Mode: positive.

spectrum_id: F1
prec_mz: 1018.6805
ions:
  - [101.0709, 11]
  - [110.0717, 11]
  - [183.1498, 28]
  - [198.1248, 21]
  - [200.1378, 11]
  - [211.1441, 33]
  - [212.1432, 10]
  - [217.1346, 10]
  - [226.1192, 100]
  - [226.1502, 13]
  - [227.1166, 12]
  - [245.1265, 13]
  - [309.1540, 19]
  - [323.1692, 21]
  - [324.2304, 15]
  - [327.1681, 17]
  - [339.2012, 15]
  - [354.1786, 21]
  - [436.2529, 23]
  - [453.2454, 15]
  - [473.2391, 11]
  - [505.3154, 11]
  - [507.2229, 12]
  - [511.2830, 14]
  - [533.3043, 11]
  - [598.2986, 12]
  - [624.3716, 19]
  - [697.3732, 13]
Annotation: Fragments with one fitting formula: 101.0709 C4H9N2O+. Retention time: 5.1 min.

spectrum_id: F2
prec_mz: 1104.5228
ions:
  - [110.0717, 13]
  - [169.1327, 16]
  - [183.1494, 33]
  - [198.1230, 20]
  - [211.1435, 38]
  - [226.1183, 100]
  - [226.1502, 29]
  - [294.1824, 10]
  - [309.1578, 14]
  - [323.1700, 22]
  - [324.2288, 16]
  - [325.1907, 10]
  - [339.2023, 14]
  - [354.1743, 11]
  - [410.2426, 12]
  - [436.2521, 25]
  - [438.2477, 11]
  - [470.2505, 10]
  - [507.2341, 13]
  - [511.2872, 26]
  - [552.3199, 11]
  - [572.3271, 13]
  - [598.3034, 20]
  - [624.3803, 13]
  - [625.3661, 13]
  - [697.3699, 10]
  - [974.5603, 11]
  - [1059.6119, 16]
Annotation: Unassigned. Retention time: 5.0 min.

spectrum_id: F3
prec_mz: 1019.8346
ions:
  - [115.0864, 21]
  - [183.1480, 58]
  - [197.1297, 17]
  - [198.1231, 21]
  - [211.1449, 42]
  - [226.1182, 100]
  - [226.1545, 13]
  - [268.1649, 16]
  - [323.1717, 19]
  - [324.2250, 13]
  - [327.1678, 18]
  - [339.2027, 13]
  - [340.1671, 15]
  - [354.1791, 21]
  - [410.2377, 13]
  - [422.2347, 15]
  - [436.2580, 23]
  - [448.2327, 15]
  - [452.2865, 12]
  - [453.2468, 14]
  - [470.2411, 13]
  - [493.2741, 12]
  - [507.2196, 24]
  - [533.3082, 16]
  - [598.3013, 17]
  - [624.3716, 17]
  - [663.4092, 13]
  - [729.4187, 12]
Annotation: Fragments with one fitting formula: 115.0864 C5H11N2O+. Retention time: 5.1 min.

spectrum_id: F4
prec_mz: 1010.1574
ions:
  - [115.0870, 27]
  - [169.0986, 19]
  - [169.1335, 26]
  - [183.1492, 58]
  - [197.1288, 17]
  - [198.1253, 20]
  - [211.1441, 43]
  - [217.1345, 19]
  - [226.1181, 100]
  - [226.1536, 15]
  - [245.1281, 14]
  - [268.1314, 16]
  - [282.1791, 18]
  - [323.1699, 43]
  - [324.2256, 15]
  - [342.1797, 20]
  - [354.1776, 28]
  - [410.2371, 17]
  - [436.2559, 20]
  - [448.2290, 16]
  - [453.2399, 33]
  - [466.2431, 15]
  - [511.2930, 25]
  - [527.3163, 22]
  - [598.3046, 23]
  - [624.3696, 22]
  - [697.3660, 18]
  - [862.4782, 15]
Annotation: Fragments with one fitting formula: 115.0870 C5H11N2O+. Retention time: 5.2 min.

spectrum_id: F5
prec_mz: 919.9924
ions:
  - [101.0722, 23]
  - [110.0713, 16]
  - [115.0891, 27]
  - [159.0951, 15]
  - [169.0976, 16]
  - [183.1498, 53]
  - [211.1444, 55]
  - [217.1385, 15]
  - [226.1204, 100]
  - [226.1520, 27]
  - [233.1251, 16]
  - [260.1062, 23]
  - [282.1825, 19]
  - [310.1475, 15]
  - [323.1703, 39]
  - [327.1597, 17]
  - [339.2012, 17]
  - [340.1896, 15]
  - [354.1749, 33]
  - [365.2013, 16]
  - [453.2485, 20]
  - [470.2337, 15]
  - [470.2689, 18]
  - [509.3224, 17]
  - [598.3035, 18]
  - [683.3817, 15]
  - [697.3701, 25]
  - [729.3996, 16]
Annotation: Fragments with one fitting formula: 110.0713 C5H8N3+. Retention time: 5.3 min.

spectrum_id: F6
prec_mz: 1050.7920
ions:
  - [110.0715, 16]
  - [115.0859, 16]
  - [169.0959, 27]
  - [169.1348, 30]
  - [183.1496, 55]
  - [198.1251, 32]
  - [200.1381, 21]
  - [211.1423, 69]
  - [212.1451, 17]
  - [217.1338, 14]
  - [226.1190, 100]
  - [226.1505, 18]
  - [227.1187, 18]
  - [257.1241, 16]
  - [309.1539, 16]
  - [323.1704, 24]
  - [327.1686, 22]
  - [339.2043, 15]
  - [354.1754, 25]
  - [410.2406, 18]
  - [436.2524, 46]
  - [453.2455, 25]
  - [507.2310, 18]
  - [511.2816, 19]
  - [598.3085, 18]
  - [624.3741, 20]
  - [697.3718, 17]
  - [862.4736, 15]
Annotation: Fragments with one fitting formula: 115.0859 C5H11N2O+. Retention time: 5.0 min.

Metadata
Sample origin: Homo sapiens
Acquired on: maXis
Material: breast milk
Extract: methanol-water (4:1)
Clinical group: healthy
Method: positive ESI, C18 RP-UPLC, maXis Impact, 5 uL injection
Accession: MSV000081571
